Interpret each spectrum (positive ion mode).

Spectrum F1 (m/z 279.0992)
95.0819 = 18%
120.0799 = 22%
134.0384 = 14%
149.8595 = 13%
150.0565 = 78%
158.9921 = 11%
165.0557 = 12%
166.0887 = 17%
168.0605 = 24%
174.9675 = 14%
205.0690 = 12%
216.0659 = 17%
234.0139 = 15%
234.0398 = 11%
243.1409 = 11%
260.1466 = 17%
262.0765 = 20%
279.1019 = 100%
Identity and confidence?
Precursor loses C2H7N to 234.0398, C5H7NO3 to 150.0565. Low-mass fragments fit 120.0799 C8H10N+. Often a marker: 120.0799 (phenylalanine immonium); isomers are possible. No confident formula. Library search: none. Elutes at 1.3 min.

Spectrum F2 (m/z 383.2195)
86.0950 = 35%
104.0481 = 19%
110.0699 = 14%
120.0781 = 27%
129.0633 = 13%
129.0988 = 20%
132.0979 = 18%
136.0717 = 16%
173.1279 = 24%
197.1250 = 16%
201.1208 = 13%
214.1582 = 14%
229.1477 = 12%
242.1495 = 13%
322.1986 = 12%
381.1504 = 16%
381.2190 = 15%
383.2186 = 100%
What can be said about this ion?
Low-mass fragments fit 110.0699 C5H8N3+, 104.0481 C7H6N+, 86.0950 C5H12N+. Often a marker: 110.0699 (histidine immonium), 86.0950 (leucine or isoleucine immonium); isomers are possible. No confident formula. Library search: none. Elutes at 2.9 min.

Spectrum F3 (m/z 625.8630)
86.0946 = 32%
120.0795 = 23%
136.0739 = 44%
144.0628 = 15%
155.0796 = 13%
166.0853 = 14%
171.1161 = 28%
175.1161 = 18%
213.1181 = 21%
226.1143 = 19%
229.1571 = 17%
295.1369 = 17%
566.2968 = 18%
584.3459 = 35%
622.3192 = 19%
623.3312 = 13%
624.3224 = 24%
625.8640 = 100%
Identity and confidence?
Low-mass fragments fit 171.1161 C13H15+, 120.0795 C8H10N+. Often a marker: 120.0795 (phenylalanine immonium); isomers are possible. No confident formula. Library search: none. Elutes at 3.1 min.

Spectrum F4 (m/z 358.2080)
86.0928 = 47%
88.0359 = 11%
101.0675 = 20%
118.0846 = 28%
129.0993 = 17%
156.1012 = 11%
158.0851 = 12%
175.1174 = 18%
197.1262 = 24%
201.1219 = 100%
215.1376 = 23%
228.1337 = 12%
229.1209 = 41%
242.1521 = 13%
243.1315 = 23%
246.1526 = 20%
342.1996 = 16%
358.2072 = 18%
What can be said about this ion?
Low-mass fragments fit 156.1012 C8H14NO2+, 118.0846 C5H12NO2+. No confident formula. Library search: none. Elutes at 2.3 min.

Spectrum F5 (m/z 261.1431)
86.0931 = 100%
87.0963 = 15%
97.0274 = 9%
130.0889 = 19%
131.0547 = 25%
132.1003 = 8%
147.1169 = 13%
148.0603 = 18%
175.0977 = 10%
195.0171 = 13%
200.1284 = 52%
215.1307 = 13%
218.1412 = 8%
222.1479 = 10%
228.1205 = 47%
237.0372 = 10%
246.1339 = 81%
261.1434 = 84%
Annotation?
The ion is C11H21N2O5+. This scan alone may not settle the call. Elutes at 0.9 min.

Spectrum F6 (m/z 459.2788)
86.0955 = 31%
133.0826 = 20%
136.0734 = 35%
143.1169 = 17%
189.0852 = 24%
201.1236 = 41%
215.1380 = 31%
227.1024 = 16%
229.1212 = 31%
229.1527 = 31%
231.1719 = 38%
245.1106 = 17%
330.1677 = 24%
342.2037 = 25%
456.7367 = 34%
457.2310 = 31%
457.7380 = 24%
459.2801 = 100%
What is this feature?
Low-mass fragments fit 86.0955 C5H12N+. Often a marker: 86.0955 (leucine or isoleucine immonium); isomers are possible. No confident formula. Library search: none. Elutes at 2.7 min.

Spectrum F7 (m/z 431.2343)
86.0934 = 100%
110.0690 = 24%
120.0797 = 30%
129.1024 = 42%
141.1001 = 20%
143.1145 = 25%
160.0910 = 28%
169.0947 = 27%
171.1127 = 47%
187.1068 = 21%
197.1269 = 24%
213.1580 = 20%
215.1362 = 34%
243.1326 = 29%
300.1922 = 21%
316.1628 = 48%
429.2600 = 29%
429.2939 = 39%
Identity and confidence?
Low-mass fragments fit 129.1024 C6H13N2O+, 120.0797 C8H10N+. Often a marker: 120.0797 (phenylalanine immonium); isomers are possible. No confident formula. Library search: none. Elutes at 2.9 min.

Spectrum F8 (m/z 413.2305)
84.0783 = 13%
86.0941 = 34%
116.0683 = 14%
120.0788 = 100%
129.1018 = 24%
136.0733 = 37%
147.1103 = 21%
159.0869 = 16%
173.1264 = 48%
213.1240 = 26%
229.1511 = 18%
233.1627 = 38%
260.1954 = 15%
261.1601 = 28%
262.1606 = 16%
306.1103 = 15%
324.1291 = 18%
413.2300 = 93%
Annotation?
Low-mass fragments fit 129.1018 C6H13N2O+. No confident formula. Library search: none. Elutes at 2.9 min.

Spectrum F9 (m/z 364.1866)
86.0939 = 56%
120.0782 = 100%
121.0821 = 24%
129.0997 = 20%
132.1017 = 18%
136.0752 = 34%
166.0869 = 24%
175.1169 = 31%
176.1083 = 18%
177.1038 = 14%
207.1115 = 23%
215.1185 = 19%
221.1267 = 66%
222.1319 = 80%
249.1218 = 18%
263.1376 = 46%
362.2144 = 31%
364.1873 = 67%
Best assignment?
Low-mass fragments fit 136.0752 C8H10NO+, 132.1017 C6H14NO2+. Often a marker: 136.0752 (tyrosine immonium); isomers are possible. No confident formula. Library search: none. Elutes at 2.4 min.

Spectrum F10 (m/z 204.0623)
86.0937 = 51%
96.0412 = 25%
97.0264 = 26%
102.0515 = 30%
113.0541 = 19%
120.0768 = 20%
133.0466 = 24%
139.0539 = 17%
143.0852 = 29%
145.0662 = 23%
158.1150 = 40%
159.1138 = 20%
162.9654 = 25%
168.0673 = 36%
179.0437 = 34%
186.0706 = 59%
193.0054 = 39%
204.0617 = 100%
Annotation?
Tentative composition C9H11NNaO3+. Another ion of the same compound would help confirm this. Much of the strong signal is not assigned to this ion. Elutes at 0.6 min.

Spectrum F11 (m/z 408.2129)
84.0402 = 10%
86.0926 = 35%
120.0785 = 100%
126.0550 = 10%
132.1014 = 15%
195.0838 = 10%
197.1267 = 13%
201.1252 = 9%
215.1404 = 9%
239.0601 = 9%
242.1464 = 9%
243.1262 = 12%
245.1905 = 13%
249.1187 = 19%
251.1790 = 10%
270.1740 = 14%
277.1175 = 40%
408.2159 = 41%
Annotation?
Tentative composition C20H30N3O6+. Elutes at 3.1 min.

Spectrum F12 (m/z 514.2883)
110.0698 = 9% <C5H8N3+>
120.0779 = 12%
129.1003 = 18%
132.0981 = 10%
136.0753 = 18% <C8H10NO+>
155.0783 = 21% <C5H9N5O+•>
187.1070 = 16% <C8H15N2O3+>
197.1298 = 10%
215.1382 = 12% <C10H19N2O3+>
229.1543 = 12% <C11H21N2O3+>
416.2184 = 8%
511.2348 = 9%
511.2999 = 25%
512.2208 = 13%
512.2689 = 20%
512.3049 = 18%
512.7561 = 13%
514.2867 = 100% <C23H40N5O8+ (precursor)>
What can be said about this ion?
Tentative composition C23H40N5O8+. This scan alone may not settle the call. Estimated probability 0.71. Elutes at 2.4 min.

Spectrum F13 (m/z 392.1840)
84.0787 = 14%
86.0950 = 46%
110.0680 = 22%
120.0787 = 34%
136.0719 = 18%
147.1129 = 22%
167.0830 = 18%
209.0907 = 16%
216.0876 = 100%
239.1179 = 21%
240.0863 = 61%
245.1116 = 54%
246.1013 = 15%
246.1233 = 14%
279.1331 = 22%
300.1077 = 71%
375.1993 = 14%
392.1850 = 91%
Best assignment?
Low-mass fragments fit 86.0950 C5H12N+. Often a marker: 86.0950 (leucine or isoleucine immonium); isomers are possible. No confident formula. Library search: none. Elutes at 2.4 min.

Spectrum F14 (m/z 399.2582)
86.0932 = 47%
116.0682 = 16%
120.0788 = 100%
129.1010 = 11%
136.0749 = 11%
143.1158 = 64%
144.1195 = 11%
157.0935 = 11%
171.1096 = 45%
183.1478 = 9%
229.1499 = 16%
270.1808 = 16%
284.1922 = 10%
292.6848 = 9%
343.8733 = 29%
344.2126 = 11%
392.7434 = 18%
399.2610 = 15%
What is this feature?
The ion is C19H35N4O5+. This scan alone may not settle the call. Elutes at 3.0 min.

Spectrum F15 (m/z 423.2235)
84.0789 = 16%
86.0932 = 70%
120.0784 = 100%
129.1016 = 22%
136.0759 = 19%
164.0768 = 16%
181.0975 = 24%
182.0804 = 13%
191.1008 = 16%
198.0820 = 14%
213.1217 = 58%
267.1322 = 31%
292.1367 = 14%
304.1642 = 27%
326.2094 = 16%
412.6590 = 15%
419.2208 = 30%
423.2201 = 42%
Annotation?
The ion is C20H31N4O6+. This scan alone may not settle the call. Elutes at 2.4 min.

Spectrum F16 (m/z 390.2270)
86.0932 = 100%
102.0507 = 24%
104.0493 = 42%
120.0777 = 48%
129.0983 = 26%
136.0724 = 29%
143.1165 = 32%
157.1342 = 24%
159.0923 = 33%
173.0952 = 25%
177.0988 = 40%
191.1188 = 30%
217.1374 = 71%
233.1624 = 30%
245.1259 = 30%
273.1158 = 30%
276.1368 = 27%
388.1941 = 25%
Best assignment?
Low-mass fragments fit 104.0493 C7H6N+. No confident formula. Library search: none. Elutes at 3.1 min.

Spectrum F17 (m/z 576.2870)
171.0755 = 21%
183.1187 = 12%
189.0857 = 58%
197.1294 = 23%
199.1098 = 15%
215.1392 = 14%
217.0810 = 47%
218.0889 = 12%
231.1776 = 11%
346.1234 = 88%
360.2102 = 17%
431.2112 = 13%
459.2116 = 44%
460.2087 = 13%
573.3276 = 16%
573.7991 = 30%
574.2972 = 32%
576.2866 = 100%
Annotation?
Low-mass fragments fit 171.0755 C7H11N2O3+. No confident formula. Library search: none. Elutes at 2.4 min.

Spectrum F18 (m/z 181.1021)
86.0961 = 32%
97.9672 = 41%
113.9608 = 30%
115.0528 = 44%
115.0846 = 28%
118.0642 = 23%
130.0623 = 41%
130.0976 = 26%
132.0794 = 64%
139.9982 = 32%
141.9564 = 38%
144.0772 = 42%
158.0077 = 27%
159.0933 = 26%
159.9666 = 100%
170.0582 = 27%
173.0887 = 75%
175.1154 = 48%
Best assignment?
Low-mass fragments fit 86.0961 C5H12N+. Often a marker: 86.0961 (leucine or isoleucine immonium); isomers are possible. No confident formula. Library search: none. Elutes at 1.6 min.

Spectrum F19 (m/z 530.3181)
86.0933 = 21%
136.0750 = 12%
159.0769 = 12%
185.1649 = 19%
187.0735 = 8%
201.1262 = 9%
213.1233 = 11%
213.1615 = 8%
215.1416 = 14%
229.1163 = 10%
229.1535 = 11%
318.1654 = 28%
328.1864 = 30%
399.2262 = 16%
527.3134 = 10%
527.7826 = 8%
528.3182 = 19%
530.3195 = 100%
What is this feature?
Low-mass fragments fit 136.0750 C8H10NO+. Often a marker: 136.0750 (tyrosine immonium); isomers are possible. No confident formula. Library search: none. Elutes at 2.9 min.

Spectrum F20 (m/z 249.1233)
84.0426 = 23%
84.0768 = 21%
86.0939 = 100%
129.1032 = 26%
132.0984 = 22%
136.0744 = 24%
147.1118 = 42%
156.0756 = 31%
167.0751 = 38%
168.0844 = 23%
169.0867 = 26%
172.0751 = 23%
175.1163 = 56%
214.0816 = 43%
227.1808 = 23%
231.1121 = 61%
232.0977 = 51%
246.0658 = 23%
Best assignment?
Tentative composition C13H17N2O3+. Much of the strong signal is not assigned to this ion. Elutes at 2.0 min.

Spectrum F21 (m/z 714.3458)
120.0774 = 43%
136.0739 = 30%
187.1440 = 36% <C9H19N2O2+>
205.0937 = 16%
215.1372 = 43% <C10H19N2O3+>
216.1399 = 12%
221.0909 = 11% <C11H13N2O3+>
280.1321 = 15% <C18H18NO2+>
284.1247 = 33%
337.1596 = 10% <C13H25N2O8+>
368.1617 = 11% <C25H22NO2+>
435.2271 = 9%
486.2523 = 41%
487.2613 = 9% <C35H35O2+>
554.2831 = 9% <C30H40N3O7+>
712.3132 = 8%
712.4222 = 47%
714.3470 = 100% <C39H48N5O8+ (precursor)>
What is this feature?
Tentative composition C39H48N5O8+. This scan alone may not settle the call. Estimated probability 0.71. Elutes at 3.1 min.

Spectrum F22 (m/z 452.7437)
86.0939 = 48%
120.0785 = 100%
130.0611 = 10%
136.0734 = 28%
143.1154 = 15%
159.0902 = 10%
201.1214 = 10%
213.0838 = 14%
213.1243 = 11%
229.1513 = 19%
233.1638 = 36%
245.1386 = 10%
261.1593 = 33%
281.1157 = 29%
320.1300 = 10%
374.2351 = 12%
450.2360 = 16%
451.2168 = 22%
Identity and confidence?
Low-mass fragments fit 159.0902 C10H11N2+. No confident formula. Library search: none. Elutes at 2.9 min.

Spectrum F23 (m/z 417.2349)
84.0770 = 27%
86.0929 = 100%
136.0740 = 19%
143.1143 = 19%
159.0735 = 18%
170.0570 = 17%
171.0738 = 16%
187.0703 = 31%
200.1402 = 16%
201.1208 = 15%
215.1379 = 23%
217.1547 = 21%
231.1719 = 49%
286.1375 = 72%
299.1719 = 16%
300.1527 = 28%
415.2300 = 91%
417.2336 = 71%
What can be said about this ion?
Tentative composition C18H33N4O7+. This scan alone may not settle the call. Elutes at 2.3 min.

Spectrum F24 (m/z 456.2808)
86.0948 = 30%
120.0788 = 78%
129.0995 = 18%
136.0742 = 18% <C8H10NO+>
141.0997 = 17%
200.1383 = 34% <C9H18N3O2+>
212.1033 = 53%
213.1189 = 21% <C5H17N4O5+>
228.1318 = 41% <C10H18N3O3+>
229.1187 = 26% <C13H15N3O+•>
229.1544 = 95% <C11H21N2O3+>
230.1567 = 17%
282.1826 = 19% <C19H24NO+>
297.1916 = 30%
325.1901 = 20% <C20H25N2O2+>
438.1699 = 17%
454.2447 = 22%
456.2792 = 100% <C21H38N5O6+ (precursor)>
What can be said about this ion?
Ion C21H38N5O6+, likely [M+H]+ of C21H37N5O6; structure open. This scan alone may not settle the call. Estimated probability 0.84. Elutes at 2.9 min.

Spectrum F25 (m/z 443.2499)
84.0422 = 4%
86.0933 = 15%
110.0668 = 5%
120.0766 = 5% <C3H10N3O2+>
136.0723 = 8%
171.1096 = 6%
201.1258 = 4%
213.1241 = 5%
215.1385 = 100% <C10H19N2O3+>
216.1024 = 4%
216.1416 = 7%
217.1166 = 9% <C9H17N2O4+>
229.1183 = 5%
229.1559 = 11% <C14H19N3+•>
330.1654 = 6%
440.7386 = 5%
441.2374 = 9%
443.2505 = 30% <C20H35N4O7+ (precursor)>
Which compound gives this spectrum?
Tentative composition C20H35N4O7+. Estimated probability 0.59. Elutes at 2.3 min.

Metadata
Organism or sample type: Mus musculus
Mass spectrometer: maXis
Study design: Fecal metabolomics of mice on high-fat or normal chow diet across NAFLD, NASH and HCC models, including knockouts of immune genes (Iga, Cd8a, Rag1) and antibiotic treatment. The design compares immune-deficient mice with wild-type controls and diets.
Material: feces
Genotype: Iga knockout
Extract: ethanol-water (9:1)
Time: 11 months
Health: NASH, HCC, no IgA
Method: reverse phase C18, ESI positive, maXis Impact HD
Strain: C57Bl/6
Antibiotics: none
Treatment: high-fat diet
Project: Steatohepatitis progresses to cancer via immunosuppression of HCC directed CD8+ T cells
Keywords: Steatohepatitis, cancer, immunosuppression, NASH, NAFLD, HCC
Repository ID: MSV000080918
